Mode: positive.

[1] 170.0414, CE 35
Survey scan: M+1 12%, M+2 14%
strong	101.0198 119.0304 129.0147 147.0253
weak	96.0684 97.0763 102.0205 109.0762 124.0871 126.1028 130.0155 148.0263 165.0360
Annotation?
Likely magnesium adduct ion: MgC4H8N3O3+. Elutes at 0.7 min.

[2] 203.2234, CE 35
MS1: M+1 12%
strong	112.1123 129.1388 [C7H17N2+ (*CCCCNCCCN)]
weak	82.0139 90.9768 100.0245 113.1158 130.1423 161.9802 179.9815 179.9912 180.9827 197.9921 203.2233 [C10H27N4+ (precursor)]
What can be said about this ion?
Likely Spermine, NCCCNCCCCNCCCN (C10H26N4, [M+H]+). Class: Organonitrogen compounds. Elutes at 0.7 min.
Possible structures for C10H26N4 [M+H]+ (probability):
- Spermine, NCCCNCCCCNCCCN (0.78)
- something else (0.22)

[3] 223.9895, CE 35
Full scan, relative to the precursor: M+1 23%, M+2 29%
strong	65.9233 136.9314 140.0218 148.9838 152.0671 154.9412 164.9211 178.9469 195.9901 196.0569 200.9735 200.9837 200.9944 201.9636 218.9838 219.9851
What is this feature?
Likely inorganic or metal-containing ion. Elutes at 0.7 min.

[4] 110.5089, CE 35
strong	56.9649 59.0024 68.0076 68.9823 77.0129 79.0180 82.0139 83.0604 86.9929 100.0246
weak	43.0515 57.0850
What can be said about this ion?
Unassigned. Elutes at 0.7 min.

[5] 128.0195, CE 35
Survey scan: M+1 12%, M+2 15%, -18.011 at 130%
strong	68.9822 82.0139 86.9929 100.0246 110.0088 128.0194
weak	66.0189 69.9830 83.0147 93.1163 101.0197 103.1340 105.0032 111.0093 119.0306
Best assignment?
Likely magnesium adduct ion: MgC3H6NO3+. Elutes at 0.7 min.

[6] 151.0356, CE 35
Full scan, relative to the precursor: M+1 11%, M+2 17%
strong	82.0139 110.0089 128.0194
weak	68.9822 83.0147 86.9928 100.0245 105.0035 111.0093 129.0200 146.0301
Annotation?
Likely magnesium adduct ion: MgC5H7N2O2+. Elutes at 0.7 min.

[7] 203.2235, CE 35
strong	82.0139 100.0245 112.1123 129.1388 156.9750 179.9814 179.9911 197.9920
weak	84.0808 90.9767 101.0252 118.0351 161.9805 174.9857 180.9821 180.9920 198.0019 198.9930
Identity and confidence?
Ion formula C10H27N4+; adduct and structure open. Some main peaks are unassigned, so the spectrum may be mixed. The spectrum may be mixed. Elutes at 0.7 min.

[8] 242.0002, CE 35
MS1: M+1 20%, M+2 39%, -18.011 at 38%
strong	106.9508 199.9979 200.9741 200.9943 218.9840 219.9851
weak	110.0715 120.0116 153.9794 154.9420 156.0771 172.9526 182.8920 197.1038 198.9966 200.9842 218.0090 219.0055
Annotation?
No confident match or formula. Elutes at 0.7 min.

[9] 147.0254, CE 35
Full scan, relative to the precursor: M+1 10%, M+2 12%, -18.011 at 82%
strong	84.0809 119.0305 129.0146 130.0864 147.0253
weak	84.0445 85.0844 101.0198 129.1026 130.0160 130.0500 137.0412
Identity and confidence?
Losses from the precursor: H2O to 129.0146, CO to 119.0305, CH2O2 to 101.0198. Elutes at 0.7 min.

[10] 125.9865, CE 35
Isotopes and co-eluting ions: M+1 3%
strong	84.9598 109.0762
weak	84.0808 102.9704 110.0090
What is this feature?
Likely inorganic or metal-containing ion. Elutes at 0.7 min.

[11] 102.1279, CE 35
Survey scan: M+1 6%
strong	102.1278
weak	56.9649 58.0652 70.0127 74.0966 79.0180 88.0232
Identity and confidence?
Ion formula C6H16N+; adduct and structure open. A better scan would help confirm this. Elutes at 0.7 min.

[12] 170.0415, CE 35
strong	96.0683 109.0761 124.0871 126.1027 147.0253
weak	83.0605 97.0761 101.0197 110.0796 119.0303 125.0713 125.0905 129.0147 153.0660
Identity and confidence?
Likely magnesium adduct ion: MgC4H8N3O3+. A better scan would help confirm this. The spectrum may be mixed. Elutes at 0.7 min.

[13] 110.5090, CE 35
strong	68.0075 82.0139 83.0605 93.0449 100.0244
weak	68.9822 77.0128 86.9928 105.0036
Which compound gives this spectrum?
Unassigned. Elutes at 0.7 min.

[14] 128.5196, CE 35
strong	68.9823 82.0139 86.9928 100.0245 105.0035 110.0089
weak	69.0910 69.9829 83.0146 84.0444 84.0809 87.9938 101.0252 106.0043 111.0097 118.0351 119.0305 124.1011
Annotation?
No annotation. Elutes at 0.7 min.

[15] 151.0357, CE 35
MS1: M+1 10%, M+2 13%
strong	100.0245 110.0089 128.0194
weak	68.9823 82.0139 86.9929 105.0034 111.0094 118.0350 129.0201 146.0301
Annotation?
Likely magnesium adduct ion: MgC5H7N2O2+. Elutes at 0.7 min.

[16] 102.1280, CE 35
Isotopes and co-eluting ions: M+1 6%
strong	102.1278 [C6H16N+ (precursor)]
weak	58.0651 [C3H8N+] 70.0127 74.0965 [C4H12N+] 79.0180
What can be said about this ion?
C6H16N+; most likely C6H15N as [M+H]+. No structure assigned. Class: Organonitrogen compounds. Elutes at 0.7 min.
Possible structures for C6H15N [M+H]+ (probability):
- Triethylamine, CCN(CC)CC (0.41)
- hexylamine, CCCCCCN (0.13)
- something else (0.46)

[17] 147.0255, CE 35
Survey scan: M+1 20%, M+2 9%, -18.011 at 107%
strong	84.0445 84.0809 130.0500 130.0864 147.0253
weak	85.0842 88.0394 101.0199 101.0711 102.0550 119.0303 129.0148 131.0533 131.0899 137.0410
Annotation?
Losses from the precursor: H2O to 129.0148, CO to 119.0303. Elutes at 0.7 min.

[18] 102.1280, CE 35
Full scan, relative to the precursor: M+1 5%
strong	102.1278 [C6H16N+ (precursor)]
weak	58.0652 [C3H8N+] 74.0965 [C4H12N+] 86.0601
What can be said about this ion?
C6H16N+; most likely C6H15N as [M+H]+. No structure assigned. Class: Organonitrogen compounds. Elutes at 0.8 min.
Possible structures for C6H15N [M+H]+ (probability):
- Triethylamine, CCN(CC)CC (0.47)
- hexylamine, CCCCCCN (0.14)
- something else (0.39)

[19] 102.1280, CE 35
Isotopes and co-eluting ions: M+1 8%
strong	102.1278 [C6H16N+ (precursor)]
weak	58.0652 [C3H8N+] 74.0966 [C4H12N+] 86.0602
What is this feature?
C6H16N+; most likely C6H15N as [M+H]+. No structure assigned. Class: Organonitrogen compounds. Elutes at 0.8 min.
Possible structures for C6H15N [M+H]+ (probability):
- Triethylamine, CCN(CC)CC (0.41)
- hexylamine, CCCCCCN (0.19)
- something else (0.40)

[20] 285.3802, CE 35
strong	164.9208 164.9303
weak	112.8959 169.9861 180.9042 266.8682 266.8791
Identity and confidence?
Likely inorganic or metal-containing ion. Elutes at 0.8 min.

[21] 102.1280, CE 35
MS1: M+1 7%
strong	102.1279 [C6H16N+ (precursor)]
weak	56.0496 58.0652 [C3H8N+] 61.0397 74.0966 [C4H12N+] 86.0602
Which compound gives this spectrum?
C6H16N+; most likely C6H15N as [M+H]+. No structure assigned. Class: Organonitrogen compounds. Elutes at 0.8 min.
Possible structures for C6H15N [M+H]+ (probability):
- Triethylamine, CCN(CC)CC (0.41)
- hexylamine, CCCCCCN (0.14)
- methanidyl(pentan-2-yl)azanium, [CH2-][NH2+]C(C)CCC (0.05)
- something else (0.40)

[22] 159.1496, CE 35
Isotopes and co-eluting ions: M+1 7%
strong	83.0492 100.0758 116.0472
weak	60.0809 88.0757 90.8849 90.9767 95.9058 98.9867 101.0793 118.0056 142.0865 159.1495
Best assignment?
Best ion formula, uncertain: C8H19N2O+. This spectrum alone may not be enough to confirm it. Some main peaks are unassigned, so the spectrum may be mixed. Elutes at 0.8 min.

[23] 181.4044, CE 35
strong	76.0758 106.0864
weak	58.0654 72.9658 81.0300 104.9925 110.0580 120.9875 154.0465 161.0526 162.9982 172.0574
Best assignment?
No confident match or formula. Elutes at 0.8 min.

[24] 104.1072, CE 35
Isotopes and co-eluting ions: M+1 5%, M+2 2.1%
strong	104.1071 [C5H14NO+ (precursor)]
weak	44.0495 [C2H6N+] 57.0336 [C3H5O+] 58.0652 [C3H8N+] 60.0808 [C3H10N+] 62.0601 [C2H8NO+] 86.0601 87.0634
What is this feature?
Ion formula C5H14NO+; adduct and structure open. Class: Organonitrogen compounds. Elutes at 0.8 min.

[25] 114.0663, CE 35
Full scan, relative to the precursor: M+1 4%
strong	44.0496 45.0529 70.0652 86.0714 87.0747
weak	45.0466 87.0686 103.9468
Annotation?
Ion formula C4H8N3O+; adduct and structure open. May be an in-source fragment. Some main peaks are unassigned, so the spectrum may be mixed. Elutes at 0.8 min.

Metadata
MS platform: Thermo Orbitrap Exploris 480
Preparation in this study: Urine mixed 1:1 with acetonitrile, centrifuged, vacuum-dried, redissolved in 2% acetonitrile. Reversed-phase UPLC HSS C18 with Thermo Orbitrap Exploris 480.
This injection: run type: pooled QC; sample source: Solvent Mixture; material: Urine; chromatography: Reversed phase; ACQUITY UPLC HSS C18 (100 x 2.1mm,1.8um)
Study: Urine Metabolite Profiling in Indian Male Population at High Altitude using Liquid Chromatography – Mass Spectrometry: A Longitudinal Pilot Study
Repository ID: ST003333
